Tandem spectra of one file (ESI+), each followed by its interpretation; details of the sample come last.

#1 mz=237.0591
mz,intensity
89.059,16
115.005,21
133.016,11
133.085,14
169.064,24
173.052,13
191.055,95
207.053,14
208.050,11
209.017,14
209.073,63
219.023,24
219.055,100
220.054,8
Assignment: Mass differences fit CH2O2 to 191.055. Fragments with one fitting formula: 89.059 C4H9O2+. Often a marker: 89.059 (polyethylene glycol unit); isomers are possible. No confident formula. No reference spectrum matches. RT 0.8 min.

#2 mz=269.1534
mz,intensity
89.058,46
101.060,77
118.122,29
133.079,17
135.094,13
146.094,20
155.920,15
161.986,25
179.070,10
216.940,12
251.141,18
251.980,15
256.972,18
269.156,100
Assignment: Mass differences fit H2O to 251.141. Fragments with one fitting formula: 118.122 C6H16NO+, 89.058 C4H9O2+. Often a marker: 89.058 (polyethylene glycol unit); isomers are possible. No confident formula. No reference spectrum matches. RT 0.9 min.

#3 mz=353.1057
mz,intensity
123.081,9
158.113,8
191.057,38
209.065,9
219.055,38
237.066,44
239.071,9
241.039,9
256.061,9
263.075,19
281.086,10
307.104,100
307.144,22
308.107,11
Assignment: Ranked ion formulas (unconfirmed): C17H19ClFN2O3+, score 0.20. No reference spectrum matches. RT 0.9 min.

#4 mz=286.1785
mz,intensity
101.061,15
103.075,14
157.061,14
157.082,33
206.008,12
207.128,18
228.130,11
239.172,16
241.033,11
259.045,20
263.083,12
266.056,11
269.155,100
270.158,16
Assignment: Ion formula probably C18H24NO2+. A better scan would help confirm this. RT 1.0 min.

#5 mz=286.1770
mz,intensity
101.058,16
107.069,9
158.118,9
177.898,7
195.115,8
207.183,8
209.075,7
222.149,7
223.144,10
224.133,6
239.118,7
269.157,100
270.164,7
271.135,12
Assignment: Ion formula probably C18H24NO2+. A better scan would help confirm this. Some main peaks are unassigned, so the spectrum may be mixed. RT 1.0 min.

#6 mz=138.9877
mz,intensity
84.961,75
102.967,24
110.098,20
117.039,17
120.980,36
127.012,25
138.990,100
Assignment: Ion formula probably C3H7O2S2+. A better scan would help confirm this. RT 1.0 min.

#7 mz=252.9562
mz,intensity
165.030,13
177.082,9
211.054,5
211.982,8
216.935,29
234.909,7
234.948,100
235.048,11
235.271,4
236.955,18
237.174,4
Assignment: Likely inorganic or metal-containing ion. A better scan would help confirm this. Confidence 0.62. RT 1.1 min.

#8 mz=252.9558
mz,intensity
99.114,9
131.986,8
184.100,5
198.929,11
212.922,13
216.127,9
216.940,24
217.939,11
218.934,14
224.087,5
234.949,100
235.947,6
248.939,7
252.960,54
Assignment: Likely inorganic or metal-containing ion. Confidence 0.80. RT 1.1 min.

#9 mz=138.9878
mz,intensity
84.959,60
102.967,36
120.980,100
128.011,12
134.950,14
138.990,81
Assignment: Likely inorganic or metal-containing ion. A better scan would help confirm this. Confidence 0.77. RT 1.2 min.

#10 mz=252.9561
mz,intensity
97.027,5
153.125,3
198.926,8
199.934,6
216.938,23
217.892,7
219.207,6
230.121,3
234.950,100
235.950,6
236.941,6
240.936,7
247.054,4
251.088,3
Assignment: Likely inorganic or metal-containing ion. Confidence 0.80. RT 1.2 min.

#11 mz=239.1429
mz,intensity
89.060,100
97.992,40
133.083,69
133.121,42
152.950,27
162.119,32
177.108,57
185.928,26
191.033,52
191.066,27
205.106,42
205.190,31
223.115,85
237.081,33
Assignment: Fragments with one fitting formula: 133.121 C7H17O2+, 89.060 C4H9O2+. Often a marker: 89.060 (polyethylene glycol unit); isomers are possible. No confident formula. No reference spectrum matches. RT 1.2 min.

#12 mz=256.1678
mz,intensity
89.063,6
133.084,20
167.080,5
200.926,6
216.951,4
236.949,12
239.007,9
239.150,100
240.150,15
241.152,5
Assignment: Ion formula probably C17H22NO+. This spectrum alone may not be enough to confirm it. Some main peaks are unassigned, so the spectrum may be mixed. RT 1.2 min.

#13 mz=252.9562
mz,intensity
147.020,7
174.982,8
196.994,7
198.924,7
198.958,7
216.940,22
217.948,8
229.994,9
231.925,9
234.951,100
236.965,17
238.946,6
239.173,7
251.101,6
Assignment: Likely inorganic or metal-containing ion. A better scan would help confirm this. Confidence 0.77. RT 1.2 min.

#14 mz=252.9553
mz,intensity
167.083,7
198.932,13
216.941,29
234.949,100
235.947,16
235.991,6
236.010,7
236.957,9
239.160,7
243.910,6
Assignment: Likely inorganic or metal-containing ion. Confidence 0.80. RT 1.2 min.

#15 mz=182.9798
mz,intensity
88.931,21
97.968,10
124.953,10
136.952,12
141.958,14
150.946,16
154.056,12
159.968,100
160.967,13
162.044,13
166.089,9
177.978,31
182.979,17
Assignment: Likely inorganic or metal-containing ion. A better scan would help confirm this. Confidence 0.73. RT 1.2 min.

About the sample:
Sample origin: Homo sapiens
Mass spectrometer: maXis
Run details: clinical group: healthy; extract: ethanol-water 1:1; material: facial skin swab; method: C18 reverse phase, ESI positive, maXis
Dataset: Shiseido skin samples
Tags: skin, beauty products
